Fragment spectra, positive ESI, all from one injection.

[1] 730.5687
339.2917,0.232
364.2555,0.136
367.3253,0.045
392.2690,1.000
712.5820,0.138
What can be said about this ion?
The ion is C41H81NO7P+. Class: Glycerophospholipids. This scan alone may not settle the call. Estimated probability 0.95. RT = 3686 s.
Peak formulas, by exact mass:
339.2917 C24H37N+•

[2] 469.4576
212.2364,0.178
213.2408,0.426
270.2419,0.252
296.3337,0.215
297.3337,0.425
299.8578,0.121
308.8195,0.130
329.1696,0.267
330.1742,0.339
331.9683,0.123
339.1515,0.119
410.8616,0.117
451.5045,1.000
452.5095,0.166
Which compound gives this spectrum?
Best ion formula, uncertain: C30H61O3+. This scan alone may not settle the call. RT = 3686 s

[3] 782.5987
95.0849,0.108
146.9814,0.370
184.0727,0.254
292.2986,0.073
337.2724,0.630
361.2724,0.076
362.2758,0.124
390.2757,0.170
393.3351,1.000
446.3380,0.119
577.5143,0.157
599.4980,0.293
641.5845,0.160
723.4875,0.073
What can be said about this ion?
Best ion formula, uncertain: C45H85NO7P+. Class: Glycerophospholipids. This scan alone may not settle the call. Estimated probability 0.88. RT = 3693 s.
Peak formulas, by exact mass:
95.0849 C7H11+
184.0727 C5H15NO4P+
292.2986 C20H38N+
337.2724 C21H37O3+
361.2724 C23H37O3+
390.2757 C20H41NO4P+
393.3351 C25H45O3+
446.3380 C24H49NO4P+
641.5845 C43H77O3+

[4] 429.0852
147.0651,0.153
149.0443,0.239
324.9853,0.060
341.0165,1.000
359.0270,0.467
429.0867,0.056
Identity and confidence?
Likely siloxane background ion. Estimated probability 0.95. RT = 3695 s

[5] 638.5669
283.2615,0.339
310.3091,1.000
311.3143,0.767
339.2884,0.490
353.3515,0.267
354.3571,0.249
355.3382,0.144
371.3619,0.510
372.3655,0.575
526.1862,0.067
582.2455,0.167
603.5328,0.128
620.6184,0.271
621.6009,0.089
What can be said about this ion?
Best ion formula, uncertain: C39H76NO5+. RT = 3698 s

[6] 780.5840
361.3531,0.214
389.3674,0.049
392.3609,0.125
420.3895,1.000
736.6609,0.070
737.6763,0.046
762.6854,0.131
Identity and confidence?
The ion is C45H83NO7P+. This scan alone may not settle the call. RT = 3700 s

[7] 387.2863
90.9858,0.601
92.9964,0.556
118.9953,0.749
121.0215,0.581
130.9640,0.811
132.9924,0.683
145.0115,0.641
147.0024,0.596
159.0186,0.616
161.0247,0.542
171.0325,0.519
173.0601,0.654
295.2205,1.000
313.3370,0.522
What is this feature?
The ion is C25H39O3+. This scan alone may not settle the call. Much of the strong signal is not assigned to this ion. RT = 3701 s

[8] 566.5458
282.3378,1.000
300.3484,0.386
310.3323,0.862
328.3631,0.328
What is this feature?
The ion is C36H72NO3+. This scan alone may not settle the call. Much of the strong signal is not assigned to this ion. RT = 3704 s

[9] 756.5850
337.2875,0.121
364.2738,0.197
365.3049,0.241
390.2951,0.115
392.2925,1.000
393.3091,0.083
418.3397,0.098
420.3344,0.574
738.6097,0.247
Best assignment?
Probably PE O-38:3, C43H82NO7P, as [M+H]+. Estimated probability 0.81. RT = 3707 s.
Peak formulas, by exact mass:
337.2875 C25H37+
365.3049 C23H41O3+

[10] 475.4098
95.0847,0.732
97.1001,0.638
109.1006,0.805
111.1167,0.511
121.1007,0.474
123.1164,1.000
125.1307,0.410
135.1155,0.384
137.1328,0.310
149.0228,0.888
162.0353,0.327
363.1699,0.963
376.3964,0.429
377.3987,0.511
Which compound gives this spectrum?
Best ion formula, uncertain: C31H55O3+. RT = 3738 s

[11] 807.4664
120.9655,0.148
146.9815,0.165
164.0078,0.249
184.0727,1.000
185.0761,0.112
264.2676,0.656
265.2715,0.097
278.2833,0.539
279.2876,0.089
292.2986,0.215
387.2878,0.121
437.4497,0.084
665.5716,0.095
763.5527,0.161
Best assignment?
Formula: undetermined. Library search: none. RT = 3743 s

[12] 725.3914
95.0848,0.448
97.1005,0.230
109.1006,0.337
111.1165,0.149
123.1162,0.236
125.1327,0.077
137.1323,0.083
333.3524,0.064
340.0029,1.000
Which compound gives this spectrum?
Low-mass fragments fit 137.1323 C10H17+, 123.1162 C9H15+, 111.1165 C8H15+, 109.1006 C8H13+, 97.1005 C7H13+, 95.0848 C7H11+. Formula: undetermined. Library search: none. RT = 3746 s

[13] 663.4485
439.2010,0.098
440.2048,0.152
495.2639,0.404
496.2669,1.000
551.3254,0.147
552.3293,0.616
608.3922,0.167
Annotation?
[M+H]+ of C42H63O4P, probably Tris(2,4-di-tert-butylphenyl)phosphate, CC(C)(C)c1ccc(OP(=O)(Oc2ccc(C(C)(C)C)cc2C(C)(C)C)Oc2ccc(C(C)(C)C)cc2C(C)(C)C)c(C(C)(C)C)c1. Much of the strong signal is not assigned to this ion. RT = 3749 s

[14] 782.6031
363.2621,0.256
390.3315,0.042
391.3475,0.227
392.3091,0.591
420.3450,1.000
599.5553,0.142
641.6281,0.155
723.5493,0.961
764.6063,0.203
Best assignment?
Best ion formula, uncertain: C45H85NO7P+. This scan alone may not settle the call. RT = 3759 s

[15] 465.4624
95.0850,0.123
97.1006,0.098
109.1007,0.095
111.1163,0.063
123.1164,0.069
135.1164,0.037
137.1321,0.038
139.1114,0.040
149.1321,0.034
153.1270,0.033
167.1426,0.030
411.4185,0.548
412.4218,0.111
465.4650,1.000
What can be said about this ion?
Best ion formula, uncertain: C31H61O2+. This ion alone may not settle the call. Estimated probability 0.62. RT = 3760 s.
Peak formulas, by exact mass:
95.0850 C7H11+
97.1006 C7H13+
109.1007 C8H13+
111.1163 C8H15+
123.1164 C9H15+
135.1164 C10H15+
137.1321 C10H17+
139.1114 C9H15O+
149.1321 C11H17+
153.1270 C10H17O+
167.1426 C11H19O+
411.4185 C27H55O2+ loss of C4H6
465.4650 C31H61O2+ precursor

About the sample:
Organism or sample type: Homo sapiens
Acquired on: LTQ Orbitrap Velos
Material: Calu-3 2B4 cells
Treatment: MERS-CoV expressing RFP infection
Method: lipidomics, positive mode
Time: 18 hours
Project: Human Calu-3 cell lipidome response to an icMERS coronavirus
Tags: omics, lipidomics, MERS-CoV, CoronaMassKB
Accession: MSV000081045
